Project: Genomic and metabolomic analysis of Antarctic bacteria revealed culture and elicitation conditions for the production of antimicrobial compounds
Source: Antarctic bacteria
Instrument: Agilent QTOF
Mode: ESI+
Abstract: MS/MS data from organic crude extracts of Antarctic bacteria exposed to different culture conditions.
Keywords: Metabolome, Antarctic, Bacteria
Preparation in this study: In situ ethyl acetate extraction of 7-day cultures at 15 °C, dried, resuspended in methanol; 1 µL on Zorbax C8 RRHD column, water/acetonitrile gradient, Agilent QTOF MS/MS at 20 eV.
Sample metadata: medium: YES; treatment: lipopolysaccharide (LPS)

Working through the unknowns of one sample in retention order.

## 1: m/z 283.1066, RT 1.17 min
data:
  51.0188: 3
  68.0405: 3
  88.0060: 3
  89.0275: 7
  100.0039: 2
  101.0242: 5  # C4H5O3+ (loss of C12H10N2)
  113.0242: 21  # C5H5O3+ (loss of C11H10N2)
  114.0187: 6  # C4H4NO3+ (loss of C12H11N)
  114.0291: 9
  115.0418: 20
  116.0374: 5
  118.0663: 4  # C8H8N+ (loss of C8H7NO3)
  120.0242: 2
  126.0289: 2
  127.0268: 2
  128.0458: 2
  139.0334: 5
  140.0329: 100  # C6H6NO3+ (loss of C10H9N)
  141.0369: 15
  146.9749: 2
  152.0474: 2
  154.0461: 4
  155.0465: 2
  156.0510: 3
  164.0327: 2
  166.0312: 7
  167.0419: 20
  168.0478: 10
  169.0535: 14
  170.0438: 2
  179.0493: 3
  205.0507: 6
  206.0610: 9  # C14H8NO+ (loss of C2H7NO2)
  207.0658: 3
  221.0383: 4
  221.0555: 3
Result: C16H15N2O3+; most likely C16H14N2O3 as [M+H]+. No structure assigned. Likely class: Harmala alkaloids. This scan alone may not settle the call. (p = 0.90)

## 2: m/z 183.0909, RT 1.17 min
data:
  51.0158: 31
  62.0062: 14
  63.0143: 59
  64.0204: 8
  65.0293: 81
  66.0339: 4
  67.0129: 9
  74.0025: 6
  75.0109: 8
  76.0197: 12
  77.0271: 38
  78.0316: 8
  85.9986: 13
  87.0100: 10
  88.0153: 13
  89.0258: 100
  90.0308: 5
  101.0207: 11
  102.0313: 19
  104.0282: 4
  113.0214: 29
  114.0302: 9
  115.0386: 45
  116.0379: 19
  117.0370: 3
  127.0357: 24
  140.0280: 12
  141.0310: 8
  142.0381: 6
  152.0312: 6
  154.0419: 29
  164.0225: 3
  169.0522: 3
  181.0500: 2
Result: Tentative composition C12H11N2+. This scan alone may not settle the call. Much of the strong signal is not assigned to this ion.

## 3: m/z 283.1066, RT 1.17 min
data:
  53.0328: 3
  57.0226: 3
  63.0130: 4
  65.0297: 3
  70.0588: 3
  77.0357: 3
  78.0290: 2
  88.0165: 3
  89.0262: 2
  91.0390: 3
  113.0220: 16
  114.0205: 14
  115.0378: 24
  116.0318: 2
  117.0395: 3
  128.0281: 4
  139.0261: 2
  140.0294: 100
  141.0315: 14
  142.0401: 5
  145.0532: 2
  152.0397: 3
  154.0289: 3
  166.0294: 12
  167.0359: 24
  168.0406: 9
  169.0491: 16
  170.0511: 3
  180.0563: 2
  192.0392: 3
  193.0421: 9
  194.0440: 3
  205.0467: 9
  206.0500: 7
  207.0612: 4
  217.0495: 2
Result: Composition C16H15N2O3+; not identified further. This scan alone may not settle the call. Much of the strong signal is not assigned to this ion.

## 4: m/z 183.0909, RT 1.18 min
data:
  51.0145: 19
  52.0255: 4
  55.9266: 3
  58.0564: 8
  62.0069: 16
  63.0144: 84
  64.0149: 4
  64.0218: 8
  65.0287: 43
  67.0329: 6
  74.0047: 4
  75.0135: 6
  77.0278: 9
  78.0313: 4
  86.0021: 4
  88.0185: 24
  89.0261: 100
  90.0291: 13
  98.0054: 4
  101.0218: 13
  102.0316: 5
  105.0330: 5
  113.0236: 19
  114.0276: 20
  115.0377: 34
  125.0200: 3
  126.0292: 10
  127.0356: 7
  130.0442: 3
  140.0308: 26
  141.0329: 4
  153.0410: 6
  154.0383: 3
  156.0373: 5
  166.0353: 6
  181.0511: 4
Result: Composition C12H11N2+; not identified further. This scan alone may not settle the call. Much of the strong signal is not assigned to this ion.

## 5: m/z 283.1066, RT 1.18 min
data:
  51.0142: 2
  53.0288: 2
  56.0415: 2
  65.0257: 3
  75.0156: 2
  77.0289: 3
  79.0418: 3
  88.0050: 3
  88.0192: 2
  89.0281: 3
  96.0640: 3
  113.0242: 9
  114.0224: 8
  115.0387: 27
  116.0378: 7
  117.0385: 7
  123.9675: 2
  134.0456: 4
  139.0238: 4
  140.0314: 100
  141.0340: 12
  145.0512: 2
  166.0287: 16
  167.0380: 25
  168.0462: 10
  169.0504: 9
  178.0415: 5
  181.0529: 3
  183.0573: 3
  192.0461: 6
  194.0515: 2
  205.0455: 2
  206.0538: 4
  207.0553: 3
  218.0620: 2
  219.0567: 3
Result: Composition C16H15N2O3+; not identified further. This scan alone may not settle the call. Much of the strong signal is not assigned to this ion.

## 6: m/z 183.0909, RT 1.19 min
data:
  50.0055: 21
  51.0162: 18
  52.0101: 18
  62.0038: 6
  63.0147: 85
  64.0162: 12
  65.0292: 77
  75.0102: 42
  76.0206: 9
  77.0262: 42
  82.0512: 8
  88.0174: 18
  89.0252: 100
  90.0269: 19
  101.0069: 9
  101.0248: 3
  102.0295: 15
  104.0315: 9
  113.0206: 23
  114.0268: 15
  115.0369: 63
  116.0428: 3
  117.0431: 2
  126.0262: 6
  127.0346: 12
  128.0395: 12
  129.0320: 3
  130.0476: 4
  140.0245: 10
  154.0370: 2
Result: Composition C12H11N2+; not identified further. This scan alone may not settle the call. Much of the strong signal is not assigned to this ion.

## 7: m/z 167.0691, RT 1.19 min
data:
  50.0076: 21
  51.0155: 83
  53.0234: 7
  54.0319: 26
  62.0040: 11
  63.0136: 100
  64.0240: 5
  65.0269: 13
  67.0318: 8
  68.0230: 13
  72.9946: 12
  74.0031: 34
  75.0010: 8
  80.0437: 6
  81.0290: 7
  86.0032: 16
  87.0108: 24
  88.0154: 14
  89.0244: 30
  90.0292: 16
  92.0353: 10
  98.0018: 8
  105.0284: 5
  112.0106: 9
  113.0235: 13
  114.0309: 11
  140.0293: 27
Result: Tentative composition C9H11O3+. This scan alone may not settle the call. Much of the strong signal is not assigned to this ion.

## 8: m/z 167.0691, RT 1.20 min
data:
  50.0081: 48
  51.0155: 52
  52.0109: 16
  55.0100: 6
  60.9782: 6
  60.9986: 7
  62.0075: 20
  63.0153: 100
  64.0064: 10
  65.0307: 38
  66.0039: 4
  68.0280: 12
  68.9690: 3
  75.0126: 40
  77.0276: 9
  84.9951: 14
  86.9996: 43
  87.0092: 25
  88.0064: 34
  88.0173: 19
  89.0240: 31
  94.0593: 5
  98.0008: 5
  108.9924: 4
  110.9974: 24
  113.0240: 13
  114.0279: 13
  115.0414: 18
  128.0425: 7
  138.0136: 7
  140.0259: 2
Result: Tentative composition C9H11O3+. This scan alone may not settle the call. Much of the strong signal is not assigned to this ion.

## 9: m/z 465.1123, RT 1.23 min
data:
  53.0319: 7
  55.0106: 3
  60.0374: 25
  61.0395: 1
  70.0236: 6
  77.0297: 5
  80.0407: 3
  81.0236: 19
  82.0275: 3
  88.0284: 2
  93.0227: 1
  104.0383: 10
  105.0220: 3
  107.0028: 6
  109.0167: 12
  110.0695: 3
  111.0432: 2
  116.0226: 2
  117.0574: 2
  119.0720: 2
  120.0281: 1
  123.0302: 100
  124.0344: 9
  132.0299: 6  # C4H6NO4+
  134.0643: 1
  136.0239: 11  # C3H6NO5+
  137.0078: 98  # C3H5O6+
  138.0150: 4
  139.0085: 3
  145.0706: 3
  150.0381: 29  # C4H8NO5+
  151.0403: 3
  152.0215: 2
  169.0594: 1
  178.0315: 6
  322.0035: 2
Result: Tentative composition C20H21N2O11+. This scan alone may not settle the call. (p = 0.82)

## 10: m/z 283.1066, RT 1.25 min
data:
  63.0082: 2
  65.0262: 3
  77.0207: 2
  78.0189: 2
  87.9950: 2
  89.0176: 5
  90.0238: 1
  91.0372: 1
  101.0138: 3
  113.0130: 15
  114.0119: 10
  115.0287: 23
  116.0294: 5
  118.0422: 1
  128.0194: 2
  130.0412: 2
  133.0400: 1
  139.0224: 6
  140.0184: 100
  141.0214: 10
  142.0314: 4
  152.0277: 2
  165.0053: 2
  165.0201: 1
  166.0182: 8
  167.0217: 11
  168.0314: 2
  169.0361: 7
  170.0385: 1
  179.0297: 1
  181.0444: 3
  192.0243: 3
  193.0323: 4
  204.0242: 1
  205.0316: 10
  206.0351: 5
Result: Composition C16H15N2O3+; not identified further. This scan alone may not settle the call. Much of the strong signal is not assigned to this ion.

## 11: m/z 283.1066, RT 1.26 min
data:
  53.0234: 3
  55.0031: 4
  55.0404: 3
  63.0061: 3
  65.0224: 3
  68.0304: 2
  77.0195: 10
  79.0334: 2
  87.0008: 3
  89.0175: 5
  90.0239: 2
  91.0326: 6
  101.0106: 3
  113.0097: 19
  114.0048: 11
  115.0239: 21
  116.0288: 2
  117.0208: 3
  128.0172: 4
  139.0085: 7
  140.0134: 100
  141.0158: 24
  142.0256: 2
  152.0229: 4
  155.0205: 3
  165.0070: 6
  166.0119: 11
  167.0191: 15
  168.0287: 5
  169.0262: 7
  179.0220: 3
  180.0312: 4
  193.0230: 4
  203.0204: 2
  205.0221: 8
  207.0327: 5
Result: C16H15N2O3+; most likely C16H14N2O3 as [M+H]+. No structure assigned. Likely class: Harmala alkaloids. This scan alone may not settle the call. (p = 0.90)

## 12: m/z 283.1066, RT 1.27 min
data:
  55.0038: 6
  56.9273: 4
  63.0095: 4
  65.0200: 4
  67.9981: 5
  75.0024: 4
  77.0188: 13
  82.0279: 4  # C4H4NO+
  82.0441: 3
  89.0139: 5
  113.0093: 19
  114.0035: 17
  115.0266: 24
  116.0233: 7
  128.0214: 4
  129.0206: 4
  130.0325: 7
  131.0365: 3
  139.0075: 6
  139.0193: 4
  140.0142: 100
  141.0163: 20
  145.0412: 4
  155.0372: 3
  165.0132: 8
  166.0108: 11
  167.0173: 21
  168.0226: 12
  169.0275: 7
  179.0258: 3
  192.0200: 6
  205.0222: 10
  206.0306: 11
  207.0315: 5
  217.0231: 4
  218.0338: 3
Result: C16H15N2O3+; most likely C16H14N2O3 as [M+H]+. No structure assigned. This scan alone may not settle the call. (p = 0.90)

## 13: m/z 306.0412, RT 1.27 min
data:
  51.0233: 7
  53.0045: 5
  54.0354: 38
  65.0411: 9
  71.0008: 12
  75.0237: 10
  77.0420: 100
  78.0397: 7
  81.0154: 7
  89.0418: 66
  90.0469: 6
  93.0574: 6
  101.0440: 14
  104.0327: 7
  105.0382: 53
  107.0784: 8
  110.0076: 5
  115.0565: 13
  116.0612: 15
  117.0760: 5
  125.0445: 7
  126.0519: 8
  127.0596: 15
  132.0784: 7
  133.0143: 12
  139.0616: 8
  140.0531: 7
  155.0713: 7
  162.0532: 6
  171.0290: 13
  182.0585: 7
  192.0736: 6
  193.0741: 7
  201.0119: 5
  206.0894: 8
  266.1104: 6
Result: Small ions: 104.0327 C3H6NO3+, 51.0233 C4H3+. No formula scored well. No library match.

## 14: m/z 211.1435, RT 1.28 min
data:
  51.0239: 14  # C4H3+ (loss of C7H16N2O2)
  54.0340: 4  # C3H4N+ (loss of C8H15NO2)
  55.0188: 6  # C3H3O+ (loss of C8H16N2O)
  55.0443: 6
  55.9357: 5
  57.0218: 7
  67.0415: 18
  68.0483: 12  # C4H6N+ (loss of C7H13NO2)
  70.0664: 100  # C4H8N+ (loss of C7H11NO2)
  76.0327: 15
  77.0425: 7
  81.0451: 27  # C4H5N2+ (loss of C7H14O2)
  87.0229: 9
  94.0561: 12
  97.0433: 10
  101.0383: 11  # C8H5+ (loss of C3H14N2O2)
  126.0491: 12
  142.0578: 10
  166.0715: 10
  168.0756: 17
Result: C11H19N2O2+; most likely C11H18N2O2 as [M+H]+. No structure assigned. (p = 0.90)

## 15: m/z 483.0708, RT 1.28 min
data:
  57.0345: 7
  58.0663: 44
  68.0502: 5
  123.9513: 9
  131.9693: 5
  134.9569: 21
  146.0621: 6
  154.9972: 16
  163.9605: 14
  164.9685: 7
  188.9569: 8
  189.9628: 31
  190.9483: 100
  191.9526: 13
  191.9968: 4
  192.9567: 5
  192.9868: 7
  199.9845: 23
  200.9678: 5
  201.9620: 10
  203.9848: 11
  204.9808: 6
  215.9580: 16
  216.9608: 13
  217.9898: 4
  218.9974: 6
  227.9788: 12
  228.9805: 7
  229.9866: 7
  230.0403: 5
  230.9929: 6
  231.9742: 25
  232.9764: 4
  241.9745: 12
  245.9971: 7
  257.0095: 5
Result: Likely inorganic or metal-containing ion. This scan alone may not settle the call. (p = 0.78)

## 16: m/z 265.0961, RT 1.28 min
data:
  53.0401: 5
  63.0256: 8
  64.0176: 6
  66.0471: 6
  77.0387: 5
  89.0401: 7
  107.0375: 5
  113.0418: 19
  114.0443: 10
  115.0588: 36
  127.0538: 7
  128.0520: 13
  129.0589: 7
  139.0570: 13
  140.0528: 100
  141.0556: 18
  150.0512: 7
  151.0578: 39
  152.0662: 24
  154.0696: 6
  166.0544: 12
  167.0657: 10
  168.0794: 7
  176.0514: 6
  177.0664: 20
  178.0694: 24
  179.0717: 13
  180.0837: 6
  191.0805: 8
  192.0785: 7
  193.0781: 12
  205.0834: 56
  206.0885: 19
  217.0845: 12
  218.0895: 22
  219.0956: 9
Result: C16H13N2O2+; most likely C16H12N2O2 as [M+H]+. No structure assigned. Much of the strong signal is not assigned to this ion.
